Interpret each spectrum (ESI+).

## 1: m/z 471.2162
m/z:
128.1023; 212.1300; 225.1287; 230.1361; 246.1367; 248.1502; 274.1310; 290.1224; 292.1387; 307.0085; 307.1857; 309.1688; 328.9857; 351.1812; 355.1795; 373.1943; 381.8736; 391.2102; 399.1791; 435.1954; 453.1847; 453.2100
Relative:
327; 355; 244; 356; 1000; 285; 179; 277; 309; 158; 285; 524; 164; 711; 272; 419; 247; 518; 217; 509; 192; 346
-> Losses from the precursor: 2 H2O to 435.1954. Eluted at 471 s.

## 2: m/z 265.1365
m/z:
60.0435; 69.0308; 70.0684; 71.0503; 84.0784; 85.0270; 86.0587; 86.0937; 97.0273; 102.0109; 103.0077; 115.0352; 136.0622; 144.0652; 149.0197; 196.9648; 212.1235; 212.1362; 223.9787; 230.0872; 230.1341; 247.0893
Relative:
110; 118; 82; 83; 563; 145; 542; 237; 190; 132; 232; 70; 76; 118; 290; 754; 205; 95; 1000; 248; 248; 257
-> Small ions: 86.0587 C4H8NO+, 84.0784 C5H10N+, 71.0503 C4H7O+, 60.0435 C2H6NO+. Eluted at 472 s.

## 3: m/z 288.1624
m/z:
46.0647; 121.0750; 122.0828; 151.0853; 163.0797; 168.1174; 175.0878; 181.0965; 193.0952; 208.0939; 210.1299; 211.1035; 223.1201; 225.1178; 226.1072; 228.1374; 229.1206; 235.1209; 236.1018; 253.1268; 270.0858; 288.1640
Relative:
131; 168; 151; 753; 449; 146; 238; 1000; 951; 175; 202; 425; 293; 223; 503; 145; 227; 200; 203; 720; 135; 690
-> Losses from the precursor: H2O + NH3 to 253.1268. Small ions: 46.0647 C2H8N+. Eluted at 472 s.

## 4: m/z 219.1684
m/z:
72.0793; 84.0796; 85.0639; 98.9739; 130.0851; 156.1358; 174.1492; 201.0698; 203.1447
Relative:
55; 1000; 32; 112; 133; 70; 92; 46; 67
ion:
C4H10N+ (loss of C6H13NO3); C5H10N+ (loss of C5H13NO3); -; -; C6H12NO2+ (loss of C4H11NO); C9H18NO+ (loss of CH5NO2); C9H20NO2+ (loss of CH3NO); -; -
-> Ion C10H23N2O3+, likely [M+H]+ of C10H22N2O3; structure open. This scan alone may not settle the call. (p = 0.76). Eluted at 473 s.

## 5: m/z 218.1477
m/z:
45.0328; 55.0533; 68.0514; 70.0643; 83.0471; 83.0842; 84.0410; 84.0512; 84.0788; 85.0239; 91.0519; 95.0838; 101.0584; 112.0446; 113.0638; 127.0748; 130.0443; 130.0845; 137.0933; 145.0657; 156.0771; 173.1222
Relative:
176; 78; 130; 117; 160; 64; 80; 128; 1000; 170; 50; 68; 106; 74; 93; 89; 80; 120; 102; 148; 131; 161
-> Small ions: 84.0788 C5H10N+, 83.0842 C6H11+, 70.0643 C4H8N+, 55.0533 C4H7+, 45.0328 C2H5O+. Eluted at 474 s.

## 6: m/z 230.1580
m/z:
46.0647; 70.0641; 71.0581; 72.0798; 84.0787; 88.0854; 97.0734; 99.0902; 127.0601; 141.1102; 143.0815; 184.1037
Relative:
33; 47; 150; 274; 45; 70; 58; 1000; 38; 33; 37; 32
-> Small ions: 99.0902 C5H11N2+, 88.0854 C3H10N3+, 72.0798 C4H10N+, 71.0581 C3H7N2+. Eluted at 476 s.

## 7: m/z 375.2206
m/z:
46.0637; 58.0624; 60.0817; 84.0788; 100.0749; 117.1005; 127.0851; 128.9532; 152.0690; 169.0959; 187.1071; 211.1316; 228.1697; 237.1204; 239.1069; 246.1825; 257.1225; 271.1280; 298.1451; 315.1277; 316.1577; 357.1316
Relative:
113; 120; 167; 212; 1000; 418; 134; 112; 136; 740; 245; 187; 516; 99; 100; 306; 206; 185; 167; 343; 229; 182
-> Small ions: 117.1005 C5H13N2O+, 84.0788 C5H10N+, 60.0817 C3H10N+, 46.0637 C2H8N+. Eluted at 482 s.

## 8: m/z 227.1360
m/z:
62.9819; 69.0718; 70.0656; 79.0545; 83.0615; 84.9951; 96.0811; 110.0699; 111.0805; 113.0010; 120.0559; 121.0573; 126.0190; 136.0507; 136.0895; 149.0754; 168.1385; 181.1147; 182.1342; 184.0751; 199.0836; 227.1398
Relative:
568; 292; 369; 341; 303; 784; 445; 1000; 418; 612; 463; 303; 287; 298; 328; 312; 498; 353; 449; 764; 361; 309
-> Small ions: 83.0615 C4H7N2+, 70.0656 C4H8N+. Eluted at 483 s.

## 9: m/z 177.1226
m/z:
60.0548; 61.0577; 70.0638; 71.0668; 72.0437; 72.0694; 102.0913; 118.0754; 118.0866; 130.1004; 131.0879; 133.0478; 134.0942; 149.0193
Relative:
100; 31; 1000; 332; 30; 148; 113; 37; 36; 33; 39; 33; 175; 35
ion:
-; -; C4H8N+ (loss of C3H9NO3); -; -; -; C5H12NO+ (loss of C2H5NO2); -; -; -; -; -; -; -
-> Ion C7H17N2O3+, likely [M+H]+ of C7H16N2O3; structure open. Likely class: Carboxylic acids and derivatives. (p = 0.80). Eluted at 484 s.

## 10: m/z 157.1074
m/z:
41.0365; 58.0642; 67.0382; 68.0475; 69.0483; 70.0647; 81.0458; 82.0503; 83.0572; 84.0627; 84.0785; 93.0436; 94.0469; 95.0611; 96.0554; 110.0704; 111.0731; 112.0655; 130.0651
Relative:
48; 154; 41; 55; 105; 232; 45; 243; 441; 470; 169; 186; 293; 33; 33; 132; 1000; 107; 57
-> Tentative composition C6H13N4O+. This spectrum alone may not be enough to confirm it. Much of the strong signal is not assigned to this ion. Eluted at 485 s.

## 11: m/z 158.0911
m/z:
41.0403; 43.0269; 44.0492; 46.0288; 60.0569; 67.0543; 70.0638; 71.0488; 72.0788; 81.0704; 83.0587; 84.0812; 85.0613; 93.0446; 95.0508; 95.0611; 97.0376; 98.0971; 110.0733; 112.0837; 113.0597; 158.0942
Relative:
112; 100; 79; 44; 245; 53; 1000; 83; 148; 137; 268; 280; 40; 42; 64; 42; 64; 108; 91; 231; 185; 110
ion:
-; -; C2H6N+ (loss of C4H6N2O2); CH4NO+ (loss of C5H8N2O); -; C5H7+ (loss of CH5N3O2); C4H8N+ (loss of C2H4N2O2); C4H7O+ (loss of C2H5N3O); C4H10N+ (loss of C2H2N2O2); -; C4H7N2+ (loss of C2H5NO2); C5H10N+ (loss of CH2N2O2); -; C5H5N2+ (loss of CH7NO2); -; C5H7N2+ (loss of CH5NO2); C4H5N2O+ (loss of C2H7NO); -; -; -; -; -
-> Tentative composition C6H12N3O2+. This spectrum alone may not be enough to confirm it. (p = 0.66). Eluted at 485 s.

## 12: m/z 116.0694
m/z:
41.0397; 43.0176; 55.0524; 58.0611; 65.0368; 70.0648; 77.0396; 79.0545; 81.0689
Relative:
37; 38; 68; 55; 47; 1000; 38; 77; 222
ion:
-; -; C4H7+ (loss of CH3NO2); -; -; C4H8N+ (loss of CH2O2); -; -; -
-> Tentatively Proline, O=C(O)C1CCCN1 (C5H9NO2, [M+H]+). Likely class: Carboxylic acids and derivatives. (p = 0.57). Eluted at 485 s.
Possible structures for C5H9NO2 [M+H]+ (probability): Proline, O=C(O)C1CCCN1: 57%; something else: 43%

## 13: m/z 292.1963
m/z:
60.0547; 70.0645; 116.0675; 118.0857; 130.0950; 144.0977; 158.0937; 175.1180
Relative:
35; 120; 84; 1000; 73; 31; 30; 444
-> Tentative formulas, best first: C11H26N5O4+ (score 0.33, explains 76%). Small ions: 130.0950 C5H12N3O+, 118.0857 C5H12NO2+, 70.0645 C4H8N+. Eluted at 486 s.

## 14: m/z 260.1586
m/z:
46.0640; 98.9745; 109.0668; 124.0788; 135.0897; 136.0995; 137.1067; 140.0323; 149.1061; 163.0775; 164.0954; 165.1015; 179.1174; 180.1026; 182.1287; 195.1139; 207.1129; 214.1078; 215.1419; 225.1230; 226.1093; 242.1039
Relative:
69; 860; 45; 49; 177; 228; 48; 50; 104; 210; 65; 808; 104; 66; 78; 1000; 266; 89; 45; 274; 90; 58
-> Losses from the precursor: H2O + NH3 to 225.1230. Small ions: 46.0640 C2H8N+. Eluted at 487 s.

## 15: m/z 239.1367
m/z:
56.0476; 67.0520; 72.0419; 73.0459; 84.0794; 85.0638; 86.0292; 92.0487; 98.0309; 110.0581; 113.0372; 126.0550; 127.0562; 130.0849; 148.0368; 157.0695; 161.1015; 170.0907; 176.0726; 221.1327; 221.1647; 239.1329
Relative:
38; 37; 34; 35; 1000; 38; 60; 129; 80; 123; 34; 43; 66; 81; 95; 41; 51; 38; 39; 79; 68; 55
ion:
-; -; -; -; C5H10N+ (loss of C7H9NO3); -; -; C6H6N+ (loss of C6H13NO3); -; C6H8NO+ (loss of C6H11NO2); -; C6H8NO2+ (loss of C6H11NO); -; C6H12NO2+ (loss of C6H7NO); -; -; -; -; -; -; -; -
-> Tentative composition C12H19N2O3+. (p = 0.53). Eluted at 489 s.

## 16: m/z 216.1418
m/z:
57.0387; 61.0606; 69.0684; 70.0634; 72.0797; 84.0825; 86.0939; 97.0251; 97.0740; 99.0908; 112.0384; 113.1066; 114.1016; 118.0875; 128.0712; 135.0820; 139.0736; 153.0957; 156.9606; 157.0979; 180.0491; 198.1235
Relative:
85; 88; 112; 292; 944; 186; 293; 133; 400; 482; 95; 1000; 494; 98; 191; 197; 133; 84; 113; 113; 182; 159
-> Small ions: 72.0797 C4H10N+, 70.0634 C4H8N+, 69.0684 C5H9+. Eluted at 490 s.

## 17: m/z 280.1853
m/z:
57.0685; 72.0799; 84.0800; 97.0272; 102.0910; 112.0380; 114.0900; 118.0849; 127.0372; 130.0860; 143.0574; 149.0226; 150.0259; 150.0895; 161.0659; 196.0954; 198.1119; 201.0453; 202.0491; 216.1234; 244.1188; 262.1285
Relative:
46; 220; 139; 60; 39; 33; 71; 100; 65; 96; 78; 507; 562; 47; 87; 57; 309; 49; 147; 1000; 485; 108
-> Small ions: 118.0849 C5H12NO2+, 84.0800 C5H10N+, 72.0799 C4H10N+. Eluted at 490 s.

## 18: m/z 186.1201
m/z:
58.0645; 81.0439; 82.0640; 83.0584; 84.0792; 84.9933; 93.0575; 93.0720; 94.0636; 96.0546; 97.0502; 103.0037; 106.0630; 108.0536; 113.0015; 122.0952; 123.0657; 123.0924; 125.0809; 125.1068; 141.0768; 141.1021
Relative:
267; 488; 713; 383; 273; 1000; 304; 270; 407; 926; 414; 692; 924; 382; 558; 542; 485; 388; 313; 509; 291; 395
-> Small ions: 84.0792 C5H10N+, 58.0645 C3H8N+. Eluted at 491 s.

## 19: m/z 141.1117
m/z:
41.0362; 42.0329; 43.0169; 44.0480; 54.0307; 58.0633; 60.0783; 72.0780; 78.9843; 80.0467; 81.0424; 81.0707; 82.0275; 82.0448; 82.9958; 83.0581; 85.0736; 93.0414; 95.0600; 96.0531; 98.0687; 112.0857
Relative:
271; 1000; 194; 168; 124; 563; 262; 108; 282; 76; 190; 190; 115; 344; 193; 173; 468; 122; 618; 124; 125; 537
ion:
-; C2H4N+ (loss of C4H9N3); -; C2H6N+ (loss of C4H7N3); -; C3H8N+ (loss of C3H5N3); -; -; -; -; C4H5N2+ (loss of C2H8N2); -; -; -; -; C4H7N2+ (loss of C2H6N2); -; -; C5H7N2+ (loss of CH6N2); C4H6N3+ (loss of C2H7N); C4H8N3+ (loss of C2H5N); C5H10N3+ (loss of CH3N)
-> Tentatively Methenamine, C1N2CN3CN1CN(C2)C3 (C6H12N4, [M+H]+). Likely class: Diazinanes. (p = 0.56). Eluted at 497 s.
Possible structures for C6H12N4 [M+H]+ (probability): Methenamine, C1N2CN3CN1CN(C2)C3: 56%; something else: 44%

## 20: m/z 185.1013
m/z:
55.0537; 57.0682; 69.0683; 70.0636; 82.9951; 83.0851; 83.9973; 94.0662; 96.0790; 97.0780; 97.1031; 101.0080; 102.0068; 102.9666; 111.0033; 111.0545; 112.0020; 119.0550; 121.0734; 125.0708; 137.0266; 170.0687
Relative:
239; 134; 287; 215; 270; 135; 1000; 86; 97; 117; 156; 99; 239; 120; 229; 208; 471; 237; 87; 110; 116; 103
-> Small ions: 70.0636 C4H8N+, 69.0683 C5H9+, 57.0682 C4H9+. Eluted at 497 s.

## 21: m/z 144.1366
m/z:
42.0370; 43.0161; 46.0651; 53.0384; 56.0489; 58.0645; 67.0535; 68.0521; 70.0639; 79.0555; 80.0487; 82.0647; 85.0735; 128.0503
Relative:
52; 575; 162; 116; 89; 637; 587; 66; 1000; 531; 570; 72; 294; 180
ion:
-; C2H3O+ (loss of C6H15N); C2H8N+ (loss of C6H10O); C4H5+ (loss of C4H13NO); C3H6N+ (loss of C5H12O); C3H8N+ (loss of C5H10O); C5H7+ (loss of C3H11NO); -; C4H8N+ (loss of C4H10O); C6H7+ (loss of C2H11NO); -; C5H8N+ (loss of C3H10O); -; -
-> Ion C8H18NO+, likely [M+H]+ of C8H17NO; structure open. (p = 0.71). Eluted at 499 s.

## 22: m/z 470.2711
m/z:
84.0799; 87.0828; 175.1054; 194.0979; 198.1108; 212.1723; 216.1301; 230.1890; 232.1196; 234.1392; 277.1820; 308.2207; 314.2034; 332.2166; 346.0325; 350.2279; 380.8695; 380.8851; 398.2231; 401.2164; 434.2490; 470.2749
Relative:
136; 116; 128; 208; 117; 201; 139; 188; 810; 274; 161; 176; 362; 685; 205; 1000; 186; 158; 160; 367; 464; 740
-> Losses from the precursor: 2 H2O to 434.2490, C6H10O5 to 308.2207. Small ions: 84.0799 C5H10N+. Eluted at 501 s.

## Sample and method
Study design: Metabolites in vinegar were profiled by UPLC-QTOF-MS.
Preparation in this study: UPLC-QTOF-MS of vinegar, positive mode.
Run type: pooled QC
Method: positive mode UPLC-QTOF
Dataset: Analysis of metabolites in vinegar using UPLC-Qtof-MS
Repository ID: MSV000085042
